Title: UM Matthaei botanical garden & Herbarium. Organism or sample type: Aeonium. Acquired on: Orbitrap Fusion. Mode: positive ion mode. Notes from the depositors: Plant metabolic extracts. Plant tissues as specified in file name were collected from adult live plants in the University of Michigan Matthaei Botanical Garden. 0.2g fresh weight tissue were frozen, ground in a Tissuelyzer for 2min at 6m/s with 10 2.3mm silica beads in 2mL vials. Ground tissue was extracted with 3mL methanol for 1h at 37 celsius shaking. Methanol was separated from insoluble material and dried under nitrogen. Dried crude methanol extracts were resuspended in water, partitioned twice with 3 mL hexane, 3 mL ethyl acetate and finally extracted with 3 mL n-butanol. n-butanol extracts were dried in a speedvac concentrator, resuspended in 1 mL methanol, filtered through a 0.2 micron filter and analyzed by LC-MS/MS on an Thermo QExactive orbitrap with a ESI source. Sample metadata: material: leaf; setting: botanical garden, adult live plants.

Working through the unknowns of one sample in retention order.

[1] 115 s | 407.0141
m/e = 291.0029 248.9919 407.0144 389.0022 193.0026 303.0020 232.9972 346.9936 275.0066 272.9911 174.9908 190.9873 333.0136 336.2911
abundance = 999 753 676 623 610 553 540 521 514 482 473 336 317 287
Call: Best ion formula, uncertain: C16H13ClNaO9+. Confidence 0.60.
Peaks: m/z 407.0144 C16H13ClNaO9+ (precursor); m/z 389.0022 C16H11ClNaO8+ (loss of H2O); m/z 346.9936 C14H9ClNaO7+ (loss of C2H4O2); m/z 333.0136 C14H11ClNaO6+ (loss of C2H2O3); m/z 303.0020 C13H9ClNaO5+; m/z 291.0029 C12H9ClNaO5+; m/z 248.9919 C10H7ClNaO4+; m/z 232.9972 C10H7ClNaO3+; m/z 193.0026 C8H7ClNaO2+; m/z 190.9873 C8H5ClNaO2+

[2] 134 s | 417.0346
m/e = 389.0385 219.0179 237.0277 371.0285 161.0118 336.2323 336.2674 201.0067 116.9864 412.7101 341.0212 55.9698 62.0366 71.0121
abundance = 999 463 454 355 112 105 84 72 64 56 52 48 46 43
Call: Reads as metal adduct ion. Confidence 0.73.

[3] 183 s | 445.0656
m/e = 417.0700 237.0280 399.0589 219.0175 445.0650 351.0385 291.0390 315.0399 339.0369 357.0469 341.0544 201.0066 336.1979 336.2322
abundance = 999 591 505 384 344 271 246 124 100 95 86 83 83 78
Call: Reads as metal adduct ion. Confidence 0.63.

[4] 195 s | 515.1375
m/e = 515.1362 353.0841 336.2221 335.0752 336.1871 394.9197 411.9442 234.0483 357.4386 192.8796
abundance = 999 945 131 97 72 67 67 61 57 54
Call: [M+Na]+ of C20H28O14; a weak lead is 6-O-Vanilloylsucrose, COc1cc(C(=O)OCC2OC(OC3(CO)OC(CO)C(O)C3O)C(O)C(O)C2O)ccc1O or something close to it. Confidence 0.57.
Peaks: m/z 515.1362 C20H28NaO14+ (precursor); m/z 353.0841 C14H18NaO9+; m/z 335.0752 C14H16NaO8+
Structure candidates for C20H28O14 [M+Na]+, most likely first: 0.57 6-O-Vanilloylsucrose, COc1cc(C(=O)OCC2OC(OC3(CO)OC(CO)C(O)C3O)C(O)C(O)C2O)ccc1O; 0.43 not listed

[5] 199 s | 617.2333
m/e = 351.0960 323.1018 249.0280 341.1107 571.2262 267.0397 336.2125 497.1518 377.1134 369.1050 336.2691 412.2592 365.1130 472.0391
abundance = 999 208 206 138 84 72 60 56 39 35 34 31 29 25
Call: Tentative formulas, best first: C30H37N2O12+ (score 0.46, explains 77%). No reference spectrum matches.

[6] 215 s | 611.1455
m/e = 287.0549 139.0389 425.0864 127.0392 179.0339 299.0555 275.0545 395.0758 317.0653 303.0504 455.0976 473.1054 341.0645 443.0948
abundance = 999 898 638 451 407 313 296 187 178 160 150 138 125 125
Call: Fragments with one fitting formula: 127.0392 C6H7O3+. Formula: undetermined. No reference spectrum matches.

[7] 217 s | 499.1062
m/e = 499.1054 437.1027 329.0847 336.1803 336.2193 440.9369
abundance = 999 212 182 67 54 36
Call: Best ion formula, uncertain: C19H24NaO14+. This scan alone may not settle the call.

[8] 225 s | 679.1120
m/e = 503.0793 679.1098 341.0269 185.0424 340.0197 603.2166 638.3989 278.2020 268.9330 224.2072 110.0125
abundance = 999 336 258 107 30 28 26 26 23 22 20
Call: C27H28NaO19+; most likely C27H28O19 as [M+Na]+. No structure assigned. Confidence 0.81.
Peaks: m/z 679.1098 C27H28NaO19+ (precursor); m/z 503.0793 C21H20NaO13+; m/z 341.0269 C15H10NaO8+; m/z 185.0424 C6H10NaO5+
Structure candidates for C27H28O19 [M+Na]+, most likely first: 0.08 Gossypetin 8-glucuronide 3-glucoside, O=C(O)C1OC(Oc2c(O)cc(O)c3c(=O)c(OC4OC(CO)C(O)C(O)C4O)c(-c4ccc(O)c(O)c4)oc23)C(O)C(O)C1O; 0.07 Gossypetin 3-glucuronide-8-glucoside, O=C(O)C1OC(Oc2c(-c3ccc(O)c(O)c3)oc3c(OC4OC(CO)C(O)C(O)C4O)c(O)cc(O)c3c2=O)C(O)C(O)C1O; 0.85 not listed

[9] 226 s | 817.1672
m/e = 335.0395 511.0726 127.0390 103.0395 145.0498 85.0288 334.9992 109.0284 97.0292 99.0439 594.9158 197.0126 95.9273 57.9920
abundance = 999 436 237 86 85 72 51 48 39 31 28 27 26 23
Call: C33H37O24+; most likely C33H36O24 as [M+H]+. No structure assigned. Likely class: Flavonoids. Confidence 0.88.
Peaks: m/z 511.0726 C21H19O15+; m/z 335.0395 C15H11O9+; m/z 145.0498 C6H9O4+; m/z 127.0390 C6H7O3+; m/z 109.0284 C6H5O2+; m/z 103.0395 C4H7O3+; m/z 85.0288 C4H5O2+

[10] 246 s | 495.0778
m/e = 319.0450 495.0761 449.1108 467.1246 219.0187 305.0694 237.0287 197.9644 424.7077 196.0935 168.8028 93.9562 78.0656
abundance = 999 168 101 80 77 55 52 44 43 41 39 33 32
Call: [M+H]+ of C21H18O14; a weak lead is Hibifolin, O=C(O)C1OC(Oc2c(O)cc(O)c3c(=O)c(O)c(-c4ccc(O)c(O)c4)oc23)C(O)C(O)C1O or something close to it. Confidence 0.53.
Peaks: m/z 495.0761 C21H19O14+ (precursor); m/z 319.0450 C15H11O8+
Structure candidates for C21H18O14 [M+H]+, most likely first: 0.43 Hibifolin, O=C(O)C1OC(Oc2c(O)cc(O)c3c(=O)c(O)c(-c4ccc(O)c(O)c4)oc23)C(O)C(O)C1O; 0.57 not listed

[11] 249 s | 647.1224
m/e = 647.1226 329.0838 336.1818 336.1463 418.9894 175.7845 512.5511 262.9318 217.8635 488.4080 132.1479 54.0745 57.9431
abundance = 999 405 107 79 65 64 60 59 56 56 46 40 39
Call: Best ion formula, uncertain: C27H28NaO17+.

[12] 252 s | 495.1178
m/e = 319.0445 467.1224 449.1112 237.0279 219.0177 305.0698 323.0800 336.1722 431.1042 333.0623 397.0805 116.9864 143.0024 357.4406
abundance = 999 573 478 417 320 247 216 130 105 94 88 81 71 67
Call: Precursor loses CO to 467.1224, CH2O2 to 449.1112. Tentative formulas, best first: C24H25NaO8P+ (score 0.25, explains 93%); C20H23N4O9S+ (score 0.14, explains 88%). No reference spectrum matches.

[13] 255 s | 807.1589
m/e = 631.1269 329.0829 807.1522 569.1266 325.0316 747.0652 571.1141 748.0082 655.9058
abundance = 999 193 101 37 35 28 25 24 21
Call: Best ion formula, uncertain: C33H36NaO22+. Confidence 0.63.
Peaks: m/z 807.1522 C33H36NaO22+ (precursor); m/z 631.1269 C27H28NaO16+

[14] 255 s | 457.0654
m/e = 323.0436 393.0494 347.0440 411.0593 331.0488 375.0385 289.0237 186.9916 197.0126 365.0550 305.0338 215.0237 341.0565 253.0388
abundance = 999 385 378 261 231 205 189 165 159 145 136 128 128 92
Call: Reads as metal adduct ion. Confidence 0.74.

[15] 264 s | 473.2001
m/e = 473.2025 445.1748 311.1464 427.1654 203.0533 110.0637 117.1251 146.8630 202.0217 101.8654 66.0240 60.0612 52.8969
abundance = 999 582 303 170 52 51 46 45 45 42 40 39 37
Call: Composition C20H34NaO11+; not identified further. This scan alone may not settle the call.

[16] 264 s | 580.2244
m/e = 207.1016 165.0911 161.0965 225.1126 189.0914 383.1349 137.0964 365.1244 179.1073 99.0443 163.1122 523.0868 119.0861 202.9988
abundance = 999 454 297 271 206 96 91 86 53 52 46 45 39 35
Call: Best ion formula, uncertain: C24H38NO15+. Confidence 0.81.
Peaks: m/z 383.1349 C18H23O9+; m/z 225.1126 C12H17O4+; m/z 207.1016 C12H15O3+; m/z 189.0914 C12H13O2+; m/z 179.1073 C11H15O2+; m/z 165.0911 C10H13O2+; m/z 163.1122 C11H15O+; m/z 161.0965 C11H13O+; m/z 137.0964 C9H13O+; m/z 99.0443 C5H7O2+

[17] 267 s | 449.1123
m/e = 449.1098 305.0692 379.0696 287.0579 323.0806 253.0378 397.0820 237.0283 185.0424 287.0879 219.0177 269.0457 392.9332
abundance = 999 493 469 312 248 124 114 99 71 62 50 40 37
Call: Tentative formulas, best first: C19H21N4O7S+ (score 0.35, explains 96%). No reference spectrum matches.

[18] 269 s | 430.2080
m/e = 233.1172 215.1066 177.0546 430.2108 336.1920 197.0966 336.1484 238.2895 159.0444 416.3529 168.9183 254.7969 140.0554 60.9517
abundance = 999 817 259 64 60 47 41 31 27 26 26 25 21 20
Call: C20H32NO9+; most likely C20H28O9 as [M+NH4]+. No structure assigned. Confidence 0.76.
Peaks: m/z 430.2108 C20H32NO9+ (precursor); m/z 233.1172 C14H17O3+; m/z 215.1066 C14H15O2+; m/z 197.0966 C14H13O+; m/z 177.0546 C10H9O3+

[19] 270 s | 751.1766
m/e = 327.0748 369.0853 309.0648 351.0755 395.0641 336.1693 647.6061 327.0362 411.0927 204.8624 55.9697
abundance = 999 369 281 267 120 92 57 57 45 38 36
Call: Tentative formulas, best first: C20H40N4O24P+ (score 0.09, explains 86%). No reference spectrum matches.

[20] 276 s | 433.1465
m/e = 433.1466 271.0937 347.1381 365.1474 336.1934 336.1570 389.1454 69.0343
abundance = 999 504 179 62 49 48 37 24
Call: Best ion formula, uncertain: C20H26NaO9+. Confidence 0.56.
Peaks: m/z 433.1466 C20H26NaO9+ (precursor); m/z 271.0937 C14H16NaO4+; m/z 69.0343 C4H5O+

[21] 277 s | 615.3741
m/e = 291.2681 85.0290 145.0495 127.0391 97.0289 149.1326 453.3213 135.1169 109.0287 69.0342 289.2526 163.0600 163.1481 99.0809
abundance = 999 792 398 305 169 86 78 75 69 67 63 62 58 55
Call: C32H55O11+; most likely C32H54O11 as [M+H]+. No structure assigned. Confidence 0.83.
Peaks: m/z 453.3213 C26H45O6+; m/z 291.2681 C20H35O+; m/z 289.2526 C20H33O+; m/z 163.1481 C12H19+; m/z 163.0600 C6H11O5+; m/z 149.1326 C11H17+; m/z 145.0495 C6H9O4+; m/z 135.1169 C10H15+; m/z 127.0391 C6H7O3+; m/z 109.0287 C6H5O2+; m/z 99.0809 C6H11O+; m/z 97.0289 C5H5O2+; m/z 85.0290 C4H5O2+; m/z 69.0342 C4H5O+

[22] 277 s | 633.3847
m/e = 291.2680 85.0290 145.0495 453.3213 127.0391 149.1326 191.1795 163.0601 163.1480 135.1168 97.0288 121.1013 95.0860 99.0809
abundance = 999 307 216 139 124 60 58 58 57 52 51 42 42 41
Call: C32H57O12+; most likely C32H56O12 as [M+H]+. No structure assigned. Likely class: Prenol lipids. Confidence 0.85.
Peaks: m/z 453.3213 C26H45O6+; m/z 291.2680 C20H35O+; m/z 191.1795 C14H23+; m/z 163.1480 C12H19+; m/z 163.0601 C6H11O5+; m/z 149.1326 C11H17+; m/z 145.0495 C6H9O4+; m/z 135.1168 C10H15+; m/z 127.0391 C6H7O3+; m/z 121.1013 C9H13+; m/z 99.0809 C6H11O+; m/z 97.0288 C5H5O2+; m/z 95.0860 C7H11+; m/z 85.0290 C4H5O2+

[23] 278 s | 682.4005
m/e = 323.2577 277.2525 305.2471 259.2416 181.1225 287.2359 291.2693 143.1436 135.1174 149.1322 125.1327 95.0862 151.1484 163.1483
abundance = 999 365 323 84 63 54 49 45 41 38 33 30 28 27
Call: C32H60NO14+; most likely C32H56O14 as [M+NH4]+. No structure assigned. Confidence 0.90.
Peaks: m/z 323.2577 C20H35O3+; m/z 305.2471 C20H33O2+; m/z 291.2693 C20H35O+; m/z 287.2359 C20H31O+; m/z 277.2525 C19H33O+; m/z 259.2416 C19H31+; m/z 181.1225 C11H17O2+; m/z 143.1436 C9H19O+; m/z 135.1174 C10H15+

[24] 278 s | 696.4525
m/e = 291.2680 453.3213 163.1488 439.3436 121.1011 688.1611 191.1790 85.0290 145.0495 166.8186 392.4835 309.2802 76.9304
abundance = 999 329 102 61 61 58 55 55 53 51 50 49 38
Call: Fragments with one fitting formula: 163.1488 C12H19+, 121.1011 C9H13+, 85.0290 C4H5O2+. Formula: undetermined. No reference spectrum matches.

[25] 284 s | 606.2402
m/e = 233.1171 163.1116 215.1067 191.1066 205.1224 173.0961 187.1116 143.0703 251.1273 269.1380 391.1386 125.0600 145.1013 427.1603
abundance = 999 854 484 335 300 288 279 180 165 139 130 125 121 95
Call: C26H40NO15+; most likely C26H36O15 as [M+NH4]+. No structure assigned. Confidence 0.85.
Peaks: m/z 427.1603 C20H27O10+; m/z 269.1380 C14H21O5+; m/z 251.1273 C14H19O4+; m/z 233.1171 C14H17O3+; m/z 215.1067 C14H15O2+; m/z 205.1224 C13H17O2+; m/z 191.1066 C12H15O2+; m/z 187.1116 C13H15O+; m/z 173.0961 C12H13O+; m/z 163.1116 C11H15O+; m/z 145.1013 C11H13+; m/z 143.0703 C7H11O3+; m/z 125.0600 C7H9O2+

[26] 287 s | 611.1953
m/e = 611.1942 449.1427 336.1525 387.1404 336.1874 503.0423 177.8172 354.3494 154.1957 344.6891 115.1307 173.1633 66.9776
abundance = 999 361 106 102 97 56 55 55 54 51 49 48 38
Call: Best ion formula, uncertain: C26H36NaO15+. This scan alone may not settle the call. Confidence 0.79.
Peaks: m/z 611.1942 C26H36NaO15+ (precursor); m/z 449.1427 C20H26NaO10+; m/z 387.1404 C19H24NaO7+; m/z 336.1525 C25H20O+•

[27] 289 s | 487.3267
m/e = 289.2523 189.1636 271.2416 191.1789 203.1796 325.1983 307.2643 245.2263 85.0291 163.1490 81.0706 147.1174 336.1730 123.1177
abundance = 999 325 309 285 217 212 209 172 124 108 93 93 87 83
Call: C26H47O8+; most likely C26H46O8 as [M+H]+. No structure assigned. Confidence 0.78.
Peaks: m/z 307.2643 C20H35O2+; m/z 289.2523 C20H33O+; m/z 245.2263 C18H29+; m/z 203.1796 C15H23+; m/z 191.1789 C14H23+; m/z 189.1636 C14H21+; m/z 163.1490 C12H19+; m/z 147.1174 C11H15+; m/z 123.1177 C9H15+; m/z 85.0291 C4H5O2+; m/z 81.0706 C6H9+

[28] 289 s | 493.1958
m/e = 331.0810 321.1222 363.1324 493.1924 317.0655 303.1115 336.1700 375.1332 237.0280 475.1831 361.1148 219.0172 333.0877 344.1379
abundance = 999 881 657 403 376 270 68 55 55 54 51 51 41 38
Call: Tentative formulas, best first: C27H29N2O7+ (score 0.56, explains 84%). Top candidate: [M+H]+ of C27H28N2O7. Under C27H29N2O7+: assigned ions: 375.1332 C22H19N2O4+, 331.0810 C17H15O7+, 321.1222 C19H17N2O3+, 317.0655 C16H13O7+. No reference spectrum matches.

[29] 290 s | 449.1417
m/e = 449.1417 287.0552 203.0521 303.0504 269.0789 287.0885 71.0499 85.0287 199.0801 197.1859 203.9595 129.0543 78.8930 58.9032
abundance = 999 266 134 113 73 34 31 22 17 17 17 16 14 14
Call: Best ion formula, uncertain: C20H26NaO10+.
